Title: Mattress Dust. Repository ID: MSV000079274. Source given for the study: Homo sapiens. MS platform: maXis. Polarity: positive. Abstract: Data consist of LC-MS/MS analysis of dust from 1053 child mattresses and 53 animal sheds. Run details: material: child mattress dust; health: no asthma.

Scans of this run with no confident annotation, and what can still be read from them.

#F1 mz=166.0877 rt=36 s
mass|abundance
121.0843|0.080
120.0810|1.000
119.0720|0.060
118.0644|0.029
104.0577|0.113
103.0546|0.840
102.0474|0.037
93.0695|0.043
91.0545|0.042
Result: [M+H]+ of C9H11NO2; best candidate, uncertain: Phenylalanine, NC(Cc1ccccc1)C(=O)O. A better scan would help confirm this. (p = 0.53).
Peak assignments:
- m/z 91.0545 C7H7+
- m/z 93.0695 C7H9+
- m/z 103.0546 C8H7+
- m/z 120.0810 C8H10N+
Chance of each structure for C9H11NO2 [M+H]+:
- Phenylalanine, NC(Cc1ccccc1)C(=O)O 53%
- not listed 47%

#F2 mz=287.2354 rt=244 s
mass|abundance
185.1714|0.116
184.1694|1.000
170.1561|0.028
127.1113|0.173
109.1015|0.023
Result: Likely carboxymethyl-dimethyl-[3-(octanoylamino)propyl]azanium, CCCCCCCC(=O)NCCC[N+](C)(C)CC(=O)[O-] (C15H30N2O3, [M+H]+). (p = 0.82).
Peak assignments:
- m/z 127.1113 C8H15O+ from *C(=O)CCCCCCC
- m/z 184.1694 C11H22NO+ from *CCCNC(=O)CCCCCCC
Chance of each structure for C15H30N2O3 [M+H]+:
- carboxymethyl-dimethyl-[3-(octanoylamino)propyl]azanium, CCCCCCCC(=O)NCCC[N+](C)(C)CC(=O)[O-] 82%
- not listed 18%

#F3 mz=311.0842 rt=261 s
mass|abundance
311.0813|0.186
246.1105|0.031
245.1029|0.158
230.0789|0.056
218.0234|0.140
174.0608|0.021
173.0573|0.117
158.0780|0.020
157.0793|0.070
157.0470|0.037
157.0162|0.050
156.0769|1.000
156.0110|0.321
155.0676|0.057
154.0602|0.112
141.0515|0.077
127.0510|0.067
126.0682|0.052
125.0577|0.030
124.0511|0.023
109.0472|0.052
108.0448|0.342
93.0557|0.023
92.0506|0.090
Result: [M+H]+ of C12H14N4O4S; best candidate, uncertain: Sulfadimethoxine, COc1cc(NS(=O)(=O)c2ccc(N)cc2)nc(OC)n1. Class: Benzene and substituted derivatives. A better scan would help confirm this. (p = 0.65).
Peak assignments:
- m/z 92.0506 C6H6N+
- m/z 108.0448 C6H6NO+
- m/z 127.0510 C5H7N2O2+
- m/z 154.0602 C6H8N3O2+
- m/z 156.0110 C6H6NO2S+
- m/z 156.0769 C6H10N3O2+
- m/z 173.0573 C6H9N2O4+
- m/z 218.0234 C6H8N3O4S+
- m/z 245.1029 C12H13N4O2+
- m/z 311.0813 C12H15N4O4S+ precursor
Chance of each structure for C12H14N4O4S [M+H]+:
- Sulfadimethoxine, COc1cc(NS(=O)(=O)c2ccc(N)cc2)nc(OC)n1 65%
- sulphamoprine, COc1cc(OC)nc(NS(=O)(=O)c2ccc(N)cc2)n1 8%
- Sulfadoxine, COc1ncnc(NS(=O)(=O)c2ccc(N)cc2)c1OC 4%
- not listed 23%

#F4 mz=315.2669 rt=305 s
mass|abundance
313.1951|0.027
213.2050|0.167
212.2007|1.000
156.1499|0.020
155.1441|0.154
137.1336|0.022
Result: [M+H]+ of C17H34N2O3; best candidate, uncertain: carboxymethyl-[3-(decanoylamino)propyl]-dimethylazanium, CCCCCCCCCC(=O)NCCC[N+](C)(C)CC(=O)O. (p = 0.56).
Peak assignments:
- m/z 155.1441 C10H19O+
- m/z 212.2007 C13H26NO+
Chance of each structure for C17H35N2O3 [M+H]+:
- carboxymethyl-[3-(decanoylamino)propyl]-dimethylazanium, CCCCCCCCCC(=O)NCCC[N+](C)(C)CC(=O)O 56%
- not listed 44%

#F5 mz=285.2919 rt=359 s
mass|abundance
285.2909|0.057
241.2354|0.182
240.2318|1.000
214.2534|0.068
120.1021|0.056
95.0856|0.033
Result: Ion formula probably C17H37N2O+. (p = 0.63).
Peak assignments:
- m/z 214.2534 C14H32N+
- m/z 240.2318 C15H30NO+
- m/z 285.2909 C17H37N2O+ precursor

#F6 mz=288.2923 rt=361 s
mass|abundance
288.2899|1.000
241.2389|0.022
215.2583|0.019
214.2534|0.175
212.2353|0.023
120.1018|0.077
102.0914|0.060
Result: [M]+ of C17H38NO2; a weak lead is 2,3-dihydroxypropyl-dodecyl-dimethylazanium, CCCCCCCCCCCC[N+](C)(C)CC(O)CO or something close to it. (p = 0.66).
Peak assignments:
- m/z 102.0914 C5H12NO+
- m/z 120.1018 C5H14NO2+
- m/z 212.2353 C14H30N+
- m/z 214.2534 C14H32N+
- m/z 288.2899 C17H38NO2+ precursor
Chance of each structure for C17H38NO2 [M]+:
- 2,3-dihydroxypropyl-dodecyl-dimethylazanium, CCCCCCCCCCCC[N+](C)(C)CC(O)CO 66%
- not listed 34%

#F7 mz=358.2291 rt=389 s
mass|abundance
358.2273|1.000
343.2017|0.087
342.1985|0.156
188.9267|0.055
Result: Ion formula probably C24H28N3+. (p = 0.62).
Peak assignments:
- m/z 342.1985 C23H24N3+
- m/z 358.2273 C24H28N3+ precursor
Chance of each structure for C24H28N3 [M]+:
- CNc1ccc(C(=C2C=CC(=[N+](C)C)C=C2)c2ccc(N(C)C)cc2)cc1 30%
- not listed 70%

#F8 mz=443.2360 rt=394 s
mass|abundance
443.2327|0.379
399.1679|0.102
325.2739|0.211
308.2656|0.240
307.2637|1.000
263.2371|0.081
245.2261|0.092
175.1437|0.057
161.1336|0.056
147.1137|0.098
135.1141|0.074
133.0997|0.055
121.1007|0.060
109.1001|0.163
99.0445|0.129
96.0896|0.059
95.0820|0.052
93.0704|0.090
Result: Ion formula probably C28H31N2O3+. A better scan would help confirm this. Much of the strong signal is not assigned to this ion.
